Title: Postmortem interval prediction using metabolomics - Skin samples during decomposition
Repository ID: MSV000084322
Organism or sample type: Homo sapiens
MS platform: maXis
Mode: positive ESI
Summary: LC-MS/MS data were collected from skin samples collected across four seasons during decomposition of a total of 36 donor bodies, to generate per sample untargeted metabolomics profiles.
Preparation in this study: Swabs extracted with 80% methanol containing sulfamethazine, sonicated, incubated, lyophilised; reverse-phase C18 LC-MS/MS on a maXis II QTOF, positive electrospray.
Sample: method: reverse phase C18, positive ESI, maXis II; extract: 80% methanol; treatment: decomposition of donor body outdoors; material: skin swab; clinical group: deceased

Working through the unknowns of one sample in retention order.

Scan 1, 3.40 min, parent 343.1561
strong (>30%): 163.0760 [C10H11O2+ loss of C10H12O3]
medium (5-30%): 164.0791 105.0347 [C7H5O+] 181.0490 [C9H9O4+ loss of C11H14O]
weak (<5%): 291.1034 [C19H15O3+ loss of CH8O2] 307.1907 305.1235 150.0625 323.1958 283.0482
Assignment: [M+H]+ of C20H22O5; probably Di(propylene glycol) dibenzoate, CC(COCC(C)OC(=O)c1ccccc1)OC(=O)c1ccccc1 or a near isomer.
Ranked candidates for C20H22O5 [M+H]+: 0.43 Di(propylene glycol) dibenzoate, CC(COCC(C)OC(=O)c1ccccc1)OC(=O)c1ccccc1; 0.05 2-(2-benzoyloxypropoxy)propyl benzoate, CC(COC(=O)c1ccccc1)OCC(C)OC(=O)c1ccccc1; 0.52 other

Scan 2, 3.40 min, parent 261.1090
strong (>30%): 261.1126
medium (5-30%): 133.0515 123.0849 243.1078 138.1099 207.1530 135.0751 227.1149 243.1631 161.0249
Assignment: Best ion formula, uncertain: C13H18NaO4+. This ion alone may not settle the call.

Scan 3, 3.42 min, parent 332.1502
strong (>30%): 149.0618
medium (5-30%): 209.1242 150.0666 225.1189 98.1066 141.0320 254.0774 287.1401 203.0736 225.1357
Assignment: Best ion formula, uncertain: C18H22NO5+. This scan alone may not settle the call. Much of the strong signal is not assigned to this ion.

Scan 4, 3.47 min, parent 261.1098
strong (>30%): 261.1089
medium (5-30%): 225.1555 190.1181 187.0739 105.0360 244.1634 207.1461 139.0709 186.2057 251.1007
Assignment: Composition C13H18NaO4+; not identified further. This ion alone may not settle the call.

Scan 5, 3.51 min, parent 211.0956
strong (>30%): 149.0584 [C9H9O2+ (piece *CCOC(=O)c1ccccc1)]
medium (5-30%): 105.0342 [C7H5O+ benzoyl] 150.0650
weak (<5%): 138.0918 211.0937 107.0823 150.0929 164.1023 209.1540 106.8761
Assignment: Likely 2-(2-Hydroxyethoxy)ethyl benzoate, O=C(OCCOCCO)c1ccccc1 (C11H14O4, [M+H]+). Likely class: Benzene and substituted derivatives.
Ranked candidates for C11H14O4 [M+H]+: 0.75 2-(2-Hydroxyethoxy)ethyl benzoate, O=C(OCCOCCO)c1ccccc1; 0.25 other

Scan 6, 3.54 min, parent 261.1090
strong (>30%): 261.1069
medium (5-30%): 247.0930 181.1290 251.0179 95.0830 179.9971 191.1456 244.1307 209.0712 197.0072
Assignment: Best ion formula, uncertain: C13H18NaO4+. This ion alone may not settle the call.

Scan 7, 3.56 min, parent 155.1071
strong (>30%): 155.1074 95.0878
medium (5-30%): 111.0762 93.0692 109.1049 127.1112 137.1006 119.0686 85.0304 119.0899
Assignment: Composition C9H15O2+; not identified further. This scan alone may not settle the call.

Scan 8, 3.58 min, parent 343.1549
strong (>30%): 163.0755 [C10H11O2+ loss of C10H12O3]
medium (5-30%): 105.0339 [C7H5O+] 164.0782 164.0493 199.0638 306.2036 274.2238 307.1821 161.1013 176.0697
Assignment: [M+H]+ of C20H22O5; probably Di(propylene glycol) dibenzoate, CC(COCC(C)OC(=O)c1ccccc1)OC(=O)c1ccccc1 or a near isomer.
Ranked candidates for C20H22O5 [M+H]+: 0.43 Di(propylene glycol) dibenzoate, CC(COCC(C)OC(=O)c1ccccc1)OC(=O)c1ccccc1; 0.05 2-(2-benzoyloxypropoxy)propyl benzoate, CC(COC(=O)c1ccccc1)OCC(C)OC(=O)c1ccccc1; 0.05 3-(3-benzoyloxypropoxy)propyl benzoate, O=C(OCCCOCCCOC(=O)c1ccccc1)c1ccccc1; 0.47 other

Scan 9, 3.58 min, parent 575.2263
strong (>30%): 365.1398
medium (5-30%): 337.1051 366.1448 233.0775 [C11H14NaO4+] 365.0618 338.1049 261.0978 [C11H17O7+] 367.1799 169.0862 [C9H13O3+] 573.2518
Assignment: Best ion formula, uncertain: C31H36NaO9+. This scan alone may not settle the call.

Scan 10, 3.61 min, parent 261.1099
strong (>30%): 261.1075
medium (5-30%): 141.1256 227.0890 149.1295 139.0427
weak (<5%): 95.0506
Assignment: Best ion formula, uncertain: C13H18NaO4+. This ion alone may not settle the call.

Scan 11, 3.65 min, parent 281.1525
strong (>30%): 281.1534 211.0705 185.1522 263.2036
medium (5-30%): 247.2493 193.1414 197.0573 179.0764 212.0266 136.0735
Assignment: Best ion formula, uncertain: C19H21O2+. This scan alone may not settle the call. Much of the strong signal is not assigned to this ion.

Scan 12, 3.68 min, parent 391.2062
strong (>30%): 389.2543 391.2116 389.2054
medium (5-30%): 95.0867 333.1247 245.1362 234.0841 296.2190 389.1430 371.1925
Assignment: Fragments with one fitting formula: 95.0867 C7H11+.

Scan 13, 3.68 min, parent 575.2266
strong (>30%): 365.1322 [C20H22NaO5+]
medium (5-30%): 337.1040 366.1344 261.1170 338.1049 247.1353 [C15H19O3+] 239.0997 233.0656 129.0836 385.3142
Assignment: Likely formula C31H36O9 ([M+Na]+, ion C31H36NaO9+). This scan alone may not settle the call.

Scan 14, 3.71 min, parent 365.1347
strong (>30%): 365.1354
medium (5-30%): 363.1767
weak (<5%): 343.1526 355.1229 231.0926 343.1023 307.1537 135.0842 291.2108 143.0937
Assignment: Best ion formula, uncertain: C20H22NaO5+. This ion alone may not settle the call.

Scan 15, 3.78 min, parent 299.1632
strong (>30%): 281.1515 [C19H21O2+ loss of H2O] 211.0751 [C14H11O2+ loss of C5H12O]
medium (5-30%): 282.1621 225.0922 [C15H13O2+ loss of C4H10O] 212.0756 213.0899 [C14H13O2+ loss of C5H10O] 239.1097 199.0720 181.0742 207.0703
Assignment: Likely formula C19H22O3 ([M+H]+, ion C19H23O3+).
Ranked candidates for C19H22O3 [M+H]+: 0.21 Deoxyneocryptotanshinone, CC(C)C1=C(O)c2ccc3c(c2C(=O)C1=O)CCCC3(C)C; 0.04 CC(C)C1=C(O)c2c(ccc3c2CCCC3(C)C)C(=O)C1=O; 0.03 CC(CO)C1=Cc2ccc3c(c2C(=O)C1=O)CCCC3(C)C; 0.72 other

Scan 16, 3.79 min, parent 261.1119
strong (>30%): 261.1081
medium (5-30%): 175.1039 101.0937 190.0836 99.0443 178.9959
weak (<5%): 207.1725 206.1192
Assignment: Best ion formula, uncertain: C13H18NaO4+. This ion alone may not settle the call.

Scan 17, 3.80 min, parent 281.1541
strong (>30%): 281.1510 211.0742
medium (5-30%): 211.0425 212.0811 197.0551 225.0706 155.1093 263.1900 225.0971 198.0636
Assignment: Best ion formula, uncertain: C19H21O2+. This scan alone may not settle the call.

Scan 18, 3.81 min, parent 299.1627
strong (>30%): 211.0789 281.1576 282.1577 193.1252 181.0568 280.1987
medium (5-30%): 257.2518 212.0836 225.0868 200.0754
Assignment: Best ion formula, uncertain: C19H23O3+. This scan alone may not settle the call. Much of the strong signal is not assigned to this ion.

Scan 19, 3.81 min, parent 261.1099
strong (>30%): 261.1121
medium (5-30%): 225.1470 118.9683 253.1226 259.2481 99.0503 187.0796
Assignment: Best ion formula, uncertain: C13H18NaO4+. This ion alone may not settle the call.

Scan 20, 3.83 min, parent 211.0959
strong (>30%): 149.0597 [C9H9O2+ (piece *CCOC(=O)c1ccccc1)] 105.0345 [C7H5O+ benzoyl]
medium (5-30%): 153.0903 [C9H13O2+ loss of C2H2O2] 150.0735 165.1206 89.0440 149.0235 [C8H5O3+ loss of C3H10O] 105.0088 99.0326 193.0883
Assignment: Likely 2-(2-Hydroxyethoxy)ethyl benzoate, O=C(OCCOCCO)c1ccccc1 (C11H14O4, [M+H]+). Likely class: Benzene and substituted derivatives. This scan alone may not settle the call.
Ranked candidates for C11H14O4 [M+H]+: 0.76 2-(2-Hydroxyethoxy)ethyl benzoate, O=C(OCCOCCO)c1ccccc1; 0.24 other

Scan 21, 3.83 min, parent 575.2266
strong (>30%): 365.1340 [C20H22NaO5+]
medium (5-30%): 337.1035 261.1118 366.1079 363.1779 366.1628 366.1421 119.0572 365.0438 163.0369 [C7H8NaO3+]
Assignment: Best ion formula, uncertain: C31H36NaO9+. This scan alone may not settle the call.

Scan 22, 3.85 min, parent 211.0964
strong (>30%): 149.0615 [C9H9O2+ (piece *CCOC(=O)c1ccccc1)] 105.0326 [C7H5O+ benzoyl]
medium (5-30%): 109.0713 150.0694 133.1002 [C10H13+ loss of CH2O4] 123.0455 [C7H7O2+ (piece *OC(=O)c1ccccc1)] 152.1086 106.0375 173.1274 201.0695
Assignment: Likely 2-(2-Hydroxyethoxy)ethyl benzoate, O=C(OCCOCCO)c1ccccc1 (C11H14O4, [M+H]+). Likely class: Benzene and substituted derivatives.
Ranked candidates for C11H14O4 [M+H]+: 0.79 2-(2-Hydroxyethoxy)ethyl benzoate, O=C(OCCOCCO)c1ccccc1; 0.21 other

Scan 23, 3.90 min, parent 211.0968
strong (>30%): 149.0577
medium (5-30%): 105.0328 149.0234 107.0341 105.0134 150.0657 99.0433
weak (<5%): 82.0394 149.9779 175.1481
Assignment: Composition C11H15O4+; not identified further. This scan alone may not settle the call. Much of the strong signal is not assigned to this ion.

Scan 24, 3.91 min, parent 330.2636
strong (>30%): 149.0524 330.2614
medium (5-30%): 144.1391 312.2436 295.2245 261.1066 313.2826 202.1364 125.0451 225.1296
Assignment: Best ion formula, uncertain: C18H36NO4+. This scan alone may not settle the call. Much of the strong signal is not assigned to this ion.

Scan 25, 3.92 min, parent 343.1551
strong (>30%): 163.0767 [C10H11O2+ loss of C10H12O3]
medium (5-30%): 105.0352 [C7H5O+] 164.0809 341.2269 135.0699 156.1487 255.1251 [C13H19O5+ loss of C7H4] 97.1008 [C7H13+] 139.1134 [C9H15O+] 106.0284
Assignment: [M+H]+ of C20H22O5; probably Di(propylene glycol) dibenzoate, CC(COCC(C)OC(=O)c1ccccc1)OC(=O)c1ccccc1 or a near isomer.
Ranked candidates for C20H22O5 [M+H]+: 0.43 Di(propylene glycol) dibenzoate, CC(COCC(C)OC(=O)c1ccccc1)OC(=O)c1ccccc1; 0.05 2-(2-benzoyloxypropoxy)propyl benzoate, CC(COC(=O)c1ccccc1)OCC(C)OC(=O)c1ccccc1; 0.04 3-(3-benzoyloxypropoxy)propyl benzoate, O=C(OCCCOCCCOC(=O)c1ccccc1)c1ccccc1; 0.48 other

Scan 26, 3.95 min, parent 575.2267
strong (>30%): 337.1041 261.1086 [C13H18NaO4+]
medium (5-30%): 338.1049 335.1802 365.1386 337.0333
weak (<5%): 262.1157 339.1069 263.1248 338.0228
Assignment: Best ion formula, uncertain: C31H36NaO9+.

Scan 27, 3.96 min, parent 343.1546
strong (>30%): 163.0755 [C10H11O2+ loss of C10H12O3]
medium (5-30%): 105.0357 164.0797 325.1833 104.9694 341.1478 325.1606
weak (<5%): 235.1347 [C14H19O3+ loss of C6H4O2] 327.2169 249.1817
Assignment: [M+H]+ of C20H22O5; best candidate, uncertain: Di(propylene glycol) dibenzoate, CC(COCC(C)OC(=O)c1ccccc1)OC(=O)c1ccccc1.
Ranked candidates for C20H22O5 [M+H]+: 0.60 Di(propylene glycol) dibenzoate, CC(COCC(C)OC(=O)c1ccccc1)OC(=O)c1ccccc1; 0.04 2-(2-benzoyloxypropoxy)propyl benzoate, CC(COC(=O)c1ccccc1)OCC(C)OC(=O)c1ccccc1; 0.36 other

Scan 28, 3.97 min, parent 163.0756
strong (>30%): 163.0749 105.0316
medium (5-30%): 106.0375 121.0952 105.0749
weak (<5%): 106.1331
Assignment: Best ion formula, uncertain: C10H11O2+. Possibly formed in the source.

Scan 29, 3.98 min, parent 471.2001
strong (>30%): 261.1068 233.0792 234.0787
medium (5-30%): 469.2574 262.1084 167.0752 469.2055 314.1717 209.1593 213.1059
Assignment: Best ion formula, uncertain: C24H32NaO8+. This scan alone may not settle the call. Much of the strong signal is not assigned to this ion.

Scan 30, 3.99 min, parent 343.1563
strong (>30%): 163.0763 [C10H11O2+ loss of C10H12O3]
medium (5-30%): 105.0382 164.0820 291.1976 341.1870 163.0369 289.1770 221.1077 85.0634 [C5H9O+] 123.1164 [C9H15+]
Assignment: [M+H]+ of C20H22O5; probably Di(propylene glycol) dibenzoate, CC(COCC(C)OC(=O)c1ccccc1)OC(=O)c1ccccc1 or a near isomer.
Ranked candidates for C20H22O5 [M+H]+: 0.43 Di(propylene glycol) dibenzoate, CC(COCC(C)OC(=O)c1ccccc1)OC(=O)c1ccccc1; 0.05 2-(2-benzoyloxypropoxy)propyl benzoate, CC(COC(=O)c1ccccc1)OCC(C)OC(=O)c1ccccc1; 0.04 3-(3-benzoyloxypropoxy)propyl benzoate, O=C(OCCCOCCCOC(=O)c1ccccc1)c1ccccc1; 0.48 other

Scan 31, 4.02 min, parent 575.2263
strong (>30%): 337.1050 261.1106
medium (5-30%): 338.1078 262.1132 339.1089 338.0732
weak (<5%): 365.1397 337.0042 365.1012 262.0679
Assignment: Best ion formula, uncertain: C31H36NaO9+.

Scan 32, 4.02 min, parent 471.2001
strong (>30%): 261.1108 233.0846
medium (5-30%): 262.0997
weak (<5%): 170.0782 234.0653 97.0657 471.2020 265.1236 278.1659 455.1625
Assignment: Likely formula C24H32O8 ([M+Na]+, ion C24H32NaO8+). This scan alone may not settle the call.

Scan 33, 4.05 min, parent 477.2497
strong (>30%): 163.0744 [C10H11O2+] 239.1301 [C13H19O4+]
medium (5-30%): 105.0335 [C7H5O+] 240.1329 475.2790 475.2147
weak (<5%): 107.0837 201.1181 164.0815 265.1425 [C15H21O4+]
Assignment: Likely formula C13H18O4 ([2M+H]+, ion C26H37O8+). This ion alone may not settle the call.

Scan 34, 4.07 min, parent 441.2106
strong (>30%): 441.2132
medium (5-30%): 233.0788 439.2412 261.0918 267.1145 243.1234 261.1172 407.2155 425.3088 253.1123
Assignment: Best ion formula, uncertain: C20H34NaO9+. This ion alone may not settle the call.
